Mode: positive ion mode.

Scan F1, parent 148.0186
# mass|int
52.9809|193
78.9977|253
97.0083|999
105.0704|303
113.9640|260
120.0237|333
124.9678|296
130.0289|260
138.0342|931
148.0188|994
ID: Precursor loses CO to 120.0237. Elutes at 16.5 min.

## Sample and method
Species: Homo sapiens
Study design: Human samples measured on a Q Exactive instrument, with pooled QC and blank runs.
This injection: method: Q Exactive
Data set: data grenoble-08-06-2020-blabla
Tags: chu
